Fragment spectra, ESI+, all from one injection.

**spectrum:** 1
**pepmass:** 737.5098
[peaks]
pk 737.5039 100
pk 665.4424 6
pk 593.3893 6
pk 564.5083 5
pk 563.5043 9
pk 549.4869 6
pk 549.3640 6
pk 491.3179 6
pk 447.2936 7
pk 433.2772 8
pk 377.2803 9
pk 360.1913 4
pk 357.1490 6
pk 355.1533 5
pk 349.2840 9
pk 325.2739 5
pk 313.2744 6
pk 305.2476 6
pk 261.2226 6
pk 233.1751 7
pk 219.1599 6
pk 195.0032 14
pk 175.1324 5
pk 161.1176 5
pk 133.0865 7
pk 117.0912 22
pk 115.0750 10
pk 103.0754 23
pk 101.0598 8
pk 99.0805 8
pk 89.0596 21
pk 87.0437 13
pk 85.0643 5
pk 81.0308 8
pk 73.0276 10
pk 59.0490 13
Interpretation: Small ions: 161.1176 C8H17O3+, 133.0865 C6H13O3+, 117.0912 C6H13O2+, 103.0754 C5H11O2+, 101.0598 C5H9O2+, 99.0805 C6H11O+, 89.0596 C4H9O2+, 87.0437 C4H7O2+, 59.0490 C3H7O+. Possible markers: 133.0865 (polyethylene glycol unit), 89.0596 (polyethylene glycol unit). RT = 43.2 min

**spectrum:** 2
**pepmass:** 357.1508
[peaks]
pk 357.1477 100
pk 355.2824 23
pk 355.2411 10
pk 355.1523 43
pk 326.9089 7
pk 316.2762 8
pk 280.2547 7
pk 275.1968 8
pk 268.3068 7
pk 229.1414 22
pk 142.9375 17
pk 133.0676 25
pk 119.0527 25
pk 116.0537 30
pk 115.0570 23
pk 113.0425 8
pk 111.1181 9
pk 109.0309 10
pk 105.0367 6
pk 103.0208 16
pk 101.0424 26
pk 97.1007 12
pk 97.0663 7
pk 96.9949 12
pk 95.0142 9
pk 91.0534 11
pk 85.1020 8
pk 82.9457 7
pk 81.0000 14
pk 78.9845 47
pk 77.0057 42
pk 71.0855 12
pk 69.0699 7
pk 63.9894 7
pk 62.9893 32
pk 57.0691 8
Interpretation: Small ions: 97.1007 C7H13+, 71.0855 C5H11+, 69.0699 C5H9+. RT = 43.3 min

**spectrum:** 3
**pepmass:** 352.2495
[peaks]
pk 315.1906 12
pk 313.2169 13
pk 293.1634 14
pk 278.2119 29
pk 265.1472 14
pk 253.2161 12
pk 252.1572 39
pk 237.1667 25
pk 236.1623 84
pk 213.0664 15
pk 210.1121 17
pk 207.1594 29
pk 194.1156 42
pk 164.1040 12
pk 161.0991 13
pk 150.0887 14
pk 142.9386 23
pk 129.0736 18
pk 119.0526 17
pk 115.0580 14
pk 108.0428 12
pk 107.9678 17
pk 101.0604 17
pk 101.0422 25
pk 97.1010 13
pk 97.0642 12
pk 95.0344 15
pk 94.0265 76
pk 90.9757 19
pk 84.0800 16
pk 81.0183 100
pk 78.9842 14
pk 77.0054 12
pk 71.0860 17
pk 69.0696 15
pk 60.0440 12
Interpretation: Tentative composition C18H35NNaO4+. RT = 43.3 min.
Fragment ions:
278.2119: C17H28NO2+ (loss of CH7NaO2)
253.2161: C16H29O2+ (loss of C2H6NNaO2)
252.1572: C12H23NNaO3+ (loss of C6H12O)
236.1623: C12H23NNaO2+ (loss of C6H12O2)
207.1594: C10H23O4+ (loss of C8H12NNa)
194.1156: C9H17NNaO2+ (loss of C9H18O2)
164.1040: C8H15NNaO+ (loss of C10H20O3)
150.0887: C7H13NNaO+
108.0428: C4H7NNaO+
101.0604: C5H9O2+
97.1010: C7H13+
97.0642: C6H9O+
95.0344: C2H7O4+
94.0265: C3H5NNaO+
84.0800: C5H10N+
81.0183: CH5O4+
71.0860: C5H11+
69.0696: C5H9+
60.0440: C2H6NO+

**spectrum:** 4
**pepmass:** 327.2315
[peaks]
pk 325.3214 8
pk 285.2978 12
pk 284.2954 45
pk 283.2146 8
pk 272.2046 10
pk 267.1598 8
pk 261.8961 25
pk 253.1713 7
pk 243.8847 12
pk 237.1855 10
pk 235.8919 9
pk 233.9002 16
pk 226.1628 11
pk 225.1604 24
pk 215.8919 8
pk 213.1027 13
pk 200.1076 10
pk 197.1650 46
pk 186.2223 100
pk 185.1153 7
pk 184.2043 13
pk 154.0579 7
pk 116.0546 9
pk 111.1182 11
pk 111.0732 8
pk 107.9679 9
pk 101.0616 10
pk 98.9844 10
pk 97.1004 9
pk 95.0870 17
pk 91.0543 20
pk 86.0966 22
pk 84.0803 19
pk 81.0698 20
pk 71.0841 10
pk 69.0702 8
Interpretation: Small ions: 91.0543 C7H7+, 86.0966 C5H12N+, 84.0803 C5H10N+, 81.0698 C6H9+, 69.0702 C5H9+. Possible markers: 91.0543 (benzyl or tropylium), 86.0966 (leucine or isoleucine immonium), 84.0803 (lysine or pipecolate immonium). RT = 43.3 min

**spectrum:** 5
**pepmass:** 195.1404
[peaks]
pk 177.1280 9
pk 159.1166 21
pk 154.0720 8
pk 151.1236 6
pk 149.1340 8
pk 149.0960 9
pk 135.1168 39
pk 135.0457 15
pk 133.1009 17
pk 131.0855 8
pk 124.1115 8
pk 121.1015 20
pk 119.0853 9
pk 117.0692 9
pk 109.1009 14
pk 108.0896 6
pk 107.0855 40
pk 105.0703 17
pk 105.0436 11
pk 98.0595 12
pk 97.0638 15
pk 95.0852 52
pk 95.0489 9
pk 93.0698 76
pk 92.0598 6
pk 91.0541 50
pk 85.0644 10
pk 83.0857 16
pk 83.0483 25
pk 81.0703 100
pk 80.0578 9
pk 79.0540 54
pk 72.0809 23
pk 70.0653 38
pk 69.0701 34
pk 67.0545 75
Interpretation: Losses from the precursor: 2 H2O to 159.1166, C2H4O2 to 135.1168. Small ions: 105.0703 C8H9+. RT = 43.4 min

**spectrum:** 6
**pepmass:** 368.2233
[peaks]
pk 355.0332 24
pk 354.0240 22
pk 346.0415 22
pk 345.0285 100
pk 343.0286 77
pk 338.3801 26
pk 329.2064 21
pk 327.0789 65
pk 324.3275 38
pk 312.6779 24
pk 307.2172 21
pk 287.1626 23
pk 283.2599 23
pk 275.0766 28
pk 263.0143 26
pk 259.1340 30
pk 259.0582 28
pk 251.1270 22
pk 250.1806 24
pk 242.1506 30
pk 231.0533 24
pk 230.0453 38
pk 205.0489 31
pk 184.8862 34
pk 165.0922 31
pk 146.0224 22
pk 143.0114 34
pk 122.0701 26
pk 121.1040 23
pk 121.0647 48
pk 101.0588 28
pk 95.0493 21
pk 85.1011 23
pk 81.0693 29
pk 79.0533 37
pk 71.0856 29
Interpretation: Small ions: 121.0647 C8H9O+, 95.0493 C6H7O+, 85.1011 C6H13+, 81.0693 C6H9+, 71.0856 C5H11+. RT = 43.5 min

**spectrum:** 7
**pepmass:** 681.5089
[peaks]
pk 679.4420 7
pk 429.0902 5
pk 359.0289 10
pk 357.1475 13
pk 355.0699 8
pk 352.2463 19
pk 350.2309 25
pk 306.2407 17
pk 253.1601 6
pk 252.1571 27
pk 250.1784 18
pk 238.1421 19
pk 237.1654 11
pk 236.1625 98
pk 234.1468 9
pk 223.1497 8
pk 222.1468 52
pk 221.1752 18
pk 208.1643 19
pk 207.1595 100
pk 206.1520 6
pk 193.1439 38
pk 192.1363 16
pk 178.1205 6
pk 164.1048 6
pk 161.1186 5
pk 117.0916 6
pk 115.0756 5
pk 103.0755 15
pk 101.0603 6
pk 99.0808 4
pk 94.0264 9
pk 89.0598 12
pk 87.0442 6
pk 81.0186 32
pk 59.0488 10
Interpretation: Small ions: 117.0916 C6H13O2+, 103.0755 C5H11O2+, 101.0603 C5H9O2+, 89.0598 C4H9O2+, 87.0442 C4H7O2+, 59.0488 C3H7O+. RT = 43.5 min

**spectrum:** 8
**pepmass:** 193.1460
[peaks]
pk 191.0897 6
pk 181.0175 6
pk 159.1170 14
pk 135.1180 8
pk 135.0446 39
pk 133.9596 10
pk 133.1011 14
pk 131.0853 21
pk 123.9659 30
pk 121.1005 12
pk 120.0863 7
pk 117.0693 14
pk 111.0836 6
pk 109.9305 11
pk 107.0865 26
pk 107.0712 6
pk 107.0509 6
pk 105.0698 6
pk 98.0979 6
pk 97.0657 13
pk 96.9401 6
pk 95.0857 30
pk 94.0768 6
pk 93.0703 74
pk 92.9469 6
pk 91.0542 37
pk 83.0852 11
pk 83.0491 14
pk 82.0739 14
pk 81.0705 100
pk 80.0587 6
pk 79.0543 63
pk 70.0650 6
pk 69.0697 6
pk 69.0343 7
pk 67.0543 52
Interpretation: Candidate ion formulas, none certain: C9H21O4+, score 0.36; C10H17N4+, score 0.21. Small ions: 133.1011 C10H13+, 70.0650 C4H8N+. RT = 43.5 min

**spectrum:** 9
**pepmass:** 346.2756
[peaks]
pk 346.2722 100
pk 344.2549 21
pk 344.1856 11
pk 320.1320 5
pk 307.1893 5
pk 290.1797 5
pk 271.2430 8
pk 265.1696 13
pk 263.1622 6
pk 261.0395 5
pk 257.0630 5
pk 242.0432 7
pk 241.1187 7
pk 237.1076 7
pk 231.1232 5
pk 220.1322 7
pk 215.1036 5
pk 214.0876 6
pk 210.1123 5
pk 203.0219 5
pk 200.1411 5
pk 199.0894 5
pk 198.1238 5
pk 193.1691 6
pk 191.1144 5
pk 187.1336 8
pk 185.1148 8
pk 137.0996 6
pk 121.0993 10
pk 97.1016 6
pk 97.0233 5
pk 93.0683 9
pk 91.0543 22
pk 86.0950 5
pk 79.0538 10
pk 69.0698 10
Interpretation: Composition C20H37NNaO2+; not identified further. This ion alone may not settle the call. RT = 43.6 min

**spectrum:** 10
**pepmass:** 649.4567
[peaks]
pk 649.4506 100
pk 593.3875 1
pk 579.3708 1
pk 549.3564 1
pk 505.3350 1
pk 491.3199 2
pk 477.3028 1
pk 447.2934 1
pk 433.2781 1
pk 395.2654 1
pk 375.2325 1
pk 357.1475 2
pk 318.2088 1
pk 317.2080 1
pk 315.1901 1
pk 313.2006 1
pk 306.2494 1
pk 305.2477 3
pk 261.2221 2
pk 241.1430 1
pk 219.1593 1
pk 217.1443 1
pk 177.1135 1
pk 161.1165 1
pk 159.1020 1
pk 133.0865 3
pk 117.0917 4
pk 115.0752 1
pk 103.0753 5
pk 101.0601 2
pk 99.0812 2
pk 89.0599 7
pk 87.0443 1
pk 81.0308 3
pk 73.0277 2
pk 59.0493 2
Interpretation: Tentatively CCCCCCCCCCCCOCCOCCOCCOCCOCCOCCOCCOCCOCCOCCO or a related isomer (C32H66O11, [M+Na]+). This ion alone may not settle the call. RT = 43.6 min.
Fragment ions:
649.4506: C32H66NaO11+ precursor
593.3875: C28H58NaO11+ (loss of C4H8)
579.3708: C27H56NaO11+ (loss of C5H10)
505.3350: C24H50NaO9+ (loss of C8H16O2)
491.3199: C23H48NaO9+ (loss of C9H18O2)
477.3028: C22H46NaO9+ (loss of C10H20O2)
447.2934: C21H44NaO8+
433.2781: C20H42NaO8+
395.2654: C19H39O8+
313.2006: C17H29O5+
305.2477: C20H33O2+
261.2221: C18H29O+
241.1430: C13H21O4+
219.1593: C11H23O4+
217.1443: C11H21O4+
161.1165: C8H17O3+
159.1020: C8H15O3+
133.0865: C6H13O3+
117.0917: C6H13O2+
115.0752: C6H11O2+
103.0753: C5H11O2+
101.0601: C5H9O2+
99.0812: C6H11O+
89.0599: C4H9O2+
87.0443: C4H7O2+
81.0308: C3H6NaO+
73.0277: C3H5O2+
59.0493: C3H7O+

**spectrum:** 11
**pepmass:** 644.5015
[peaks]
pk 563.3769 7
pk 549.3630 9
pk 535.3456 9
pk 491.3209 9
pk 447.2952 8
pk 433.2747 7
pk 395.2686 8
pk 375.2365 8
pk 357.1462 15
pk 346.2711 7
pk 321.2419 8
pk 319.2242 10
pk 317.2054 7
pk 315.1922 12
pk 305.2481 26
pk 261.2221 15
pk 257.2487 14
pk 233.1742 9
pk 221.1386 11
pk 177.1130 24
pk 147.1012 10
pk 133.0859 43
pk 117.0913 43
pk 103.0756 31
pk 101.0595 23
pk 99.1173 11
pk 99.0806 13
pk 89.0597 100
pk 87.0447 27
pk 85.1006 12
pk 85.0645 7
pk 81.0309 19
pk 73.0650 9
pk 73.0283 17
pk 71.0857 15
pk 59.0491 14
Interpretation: Tentatively CCCCCCCCCCCCOCCOCCOCCOCCOCCOCCOCCOCCOCCOCCO or a related isomer (C32H66O11, [M+NH4]+). Likely class: Organooxygen compounds. RT = 43.6 min.
Fragment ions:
321.2419: C20H33O3+
305.2481: C20H33O2+
261.2221: C18H29O+
257.2487: C16H33O2+
233.1742: C12H25O4+
221.1386: C10H21O5+
177.1130: C8H17O4+
147.1012: C7H15O3+
133.0859: C6H13O3+
117.0913: C6H13O2+
103.0756: C5H11O2+
101.0595: C5H9O2+
99.1173: C7H15+
99.0806: C6H11O+
89.0597: C4H9O2+
87.0447: C4H7O2+
85.1006: C6H13+
85.0645: C5H9O+
73.0650: C4H9O+
73.0283: C3H5O2+
71.0857: C5H11+
59.0491: C3H7O+
Structure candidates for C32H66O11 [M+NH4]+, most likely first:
CCCCCCCCCCCCOCCOCCOCCOCCOCCOCCOCCOCCOCCOCCO: 0.68
not listed: 0.32

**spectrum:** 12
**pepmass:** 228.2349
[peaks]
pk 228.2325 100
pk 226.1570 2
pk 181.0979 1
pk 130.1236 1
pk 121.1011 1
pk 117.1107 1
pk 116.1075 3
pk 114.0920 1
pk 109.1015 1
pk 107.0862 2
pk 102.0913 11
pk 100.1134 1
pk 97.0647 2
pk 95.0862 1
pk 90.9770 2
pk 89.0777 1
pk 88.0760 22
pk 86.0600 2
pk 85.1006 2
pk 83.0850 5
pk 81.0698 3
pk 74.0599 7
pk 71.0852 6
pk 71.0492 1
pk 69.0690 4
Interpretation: Likely Tetradecanamide, CCCCCCCCCCCCCC(N)=O or a close isomer (C14H29NO, [M+H]+). RT = 43.7 min.
Fragment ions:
228.2325: C14H30NO+ precursor
130.1236: C7H16NO+ (loss of C7H14)
121.1011: C9H13+ (loss of C5H17NO)
116.1075: C6H14NO+ (loss of C8H16)
114.0920: C6H12NO+ (loss of C8H18)
109.1015: C8H13+ (loss of C6H17NO)
107.0862: C8H11+ (loss of C6H19NO)
102.0913: C5H12NO+ (loss of C9H18)
97.0647: C6H9O+ (loss of C8H21N)
95.0862: C7H11+ (loss of C7H19NO)
88.0760: C4H10NO+ (loss of C10H20)
86.0600: C4H8NO+ (loss of C10H22)
85.1006: C6H13+ (loss of C8H17NO)
83.0850: C6H11+ (loss of C8H19NO)
81.0698: C6H9+ (loss of C8H21NO)
74.0599: C3H8NO+ (loss of C11H22)
71.0852: C5H11+ (loss of C9H19NO)
71.0492: C4H7O+ (loss of C10H23N)
69.0690: C5H9+ (loss of C9H21NO)
Structure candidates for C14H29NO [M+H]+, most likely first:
Tetradecanamide, CCCCCCCCCCCCCC(N)=O: 0.88
not listed: 0.12

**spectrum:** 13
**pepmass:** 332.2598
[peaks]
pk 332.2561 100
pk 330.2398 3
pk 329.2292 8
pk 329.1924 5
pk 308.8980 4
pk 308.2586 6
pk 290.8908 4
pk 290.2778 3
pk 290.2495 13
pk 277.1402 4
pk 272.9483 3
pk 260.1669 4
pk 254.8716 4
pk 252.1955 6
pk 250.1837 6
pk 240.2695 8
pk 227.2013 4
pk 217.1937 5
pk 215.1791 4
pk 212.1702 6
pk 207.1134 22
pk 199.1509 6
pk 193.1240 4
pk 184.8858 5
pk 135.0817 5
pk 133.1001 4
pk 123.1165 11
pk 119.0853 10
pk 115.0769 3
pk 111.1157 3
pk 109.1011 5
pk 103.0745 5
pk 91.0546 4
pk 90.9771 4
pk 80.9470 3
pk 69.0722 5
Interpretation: Composition C19H35NNaO2+; not identified further. This ion alone may not settle the call. RT = 43.7 min

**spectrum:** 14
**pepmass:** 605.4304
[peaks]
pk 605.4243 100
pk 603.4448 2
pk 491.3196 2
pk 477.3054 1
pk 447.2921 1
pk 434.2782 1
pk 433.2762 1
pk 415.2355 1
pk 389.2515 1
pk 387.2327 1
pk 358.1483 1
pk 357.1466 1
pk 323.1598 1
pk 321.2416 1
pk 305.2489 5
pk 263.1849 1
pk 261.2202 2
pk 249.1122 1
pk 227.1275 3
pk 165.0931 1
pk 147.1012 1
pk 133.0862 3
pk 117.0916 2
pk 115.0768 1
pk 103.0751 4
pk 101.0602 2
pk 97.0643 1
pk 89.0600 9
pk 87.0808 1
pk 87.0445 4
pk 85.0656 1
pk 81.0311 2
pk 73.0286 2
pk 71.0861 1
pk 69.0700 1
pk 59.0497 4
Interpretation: Likely Polidocanol, CCCCCCCCCCCCOCCOCCOCCOCCOCCOCCOCCOCCOCCO or a close isomer (C30H62O10, [M+Na]+). A better scan would help confirm this. RT = 43.8 min.
Fragment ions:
605.4243: C30H62NaO10+ precursor
491.3196: C23H48NaO9+ (loss of C7H14O)
477.3054: C22H46NaO9+ (loss of C8H16O)
447.2921: C21H44NaO8+ (loss of C9H18O2)
433.2762: C20H42NaO8+ (loss of C10H20O2)
389.2515: C18H38NaO7+
305.2489: C20H33O2+
263.1849: C13H27O5+
249.1122: C14H17O4+
227.1275: C12H19O4+
147.1012: C7H15O3+
133.0862: C6H13O3+
117.0916: C6H13O2+
103.0751: C5H11O2+
101.0602: C5H9O2+
97.0643: C6H9O+
89.0600: C4H9O2+
87.0808: C5H11O+
87.0445: C4H7O2+
85.0656: C5H9O+
81.0311: C3H6NaO+
73.0286: C3H5O2+
71.0861: C5H11+
69.0700: C5H9+
59.0497: C3H7O+

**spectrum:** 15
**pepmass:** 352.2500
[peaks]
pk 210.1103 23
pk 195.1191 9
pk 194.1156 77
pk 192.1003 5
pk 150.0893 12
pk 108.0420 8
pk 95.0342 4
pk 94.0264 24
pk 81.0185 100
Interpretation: Likely formula C18H35NO4 ([M+Na]+, ion C18H35NNaO4+). RT = 43.9 min.
Fragment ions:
210.1103: C9H17NNaO3+ (loss of C9H18O)
194.1156: C9H17NNaO2+ (loss of C9H18O2)
192.1003: C9H15NNaO2+ (loss of C9H20O2)
150.0893: C7H13NNaO+
108.0420: C4H7NNaO+
95.0342: C2H7O4+
94.0264: C3H5NNaO+
81.0185: CH5O4+
Structure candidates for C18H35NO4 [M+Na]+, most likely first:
CCCCCCCCC1OOC(CCCCCCCC(N)=O)O1 (in silico): 0.19
not listed: 0.81

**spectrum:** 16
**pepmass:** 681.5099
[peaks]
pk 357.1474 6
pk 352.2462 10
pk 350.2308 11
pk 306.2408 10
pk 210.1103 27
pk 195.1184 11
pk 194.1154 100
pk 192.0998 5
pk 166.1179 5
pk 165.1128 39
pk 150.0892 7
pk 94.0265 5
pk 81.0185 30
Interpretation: Likely formula C18H35NO4 ([2M+Na]+, ion C36H70N2NaO8+). This ion alone may not settle the call. RT = 43.9 min.
Fragment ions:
352.2462: C18H35NNaO4+
350.2308: C18H33NNaO4+
306.2408: C17H33NNaO2+
210.1103: C9H17NNaO3+
194.1154: C9H17NNaO2+
192.0998: C9H15NNaO2+
165.1128: C7H17O4+
150.0892: C7H13NNaO+
94.0265: C3H5NNaO+
81.0185: CH5O4+

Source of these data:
Acquired on: maXis
Preparation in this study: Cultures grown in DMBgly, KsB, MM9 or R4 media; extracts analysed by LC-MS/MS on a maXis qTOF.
Medium: MM9
Run type: medium control
Project: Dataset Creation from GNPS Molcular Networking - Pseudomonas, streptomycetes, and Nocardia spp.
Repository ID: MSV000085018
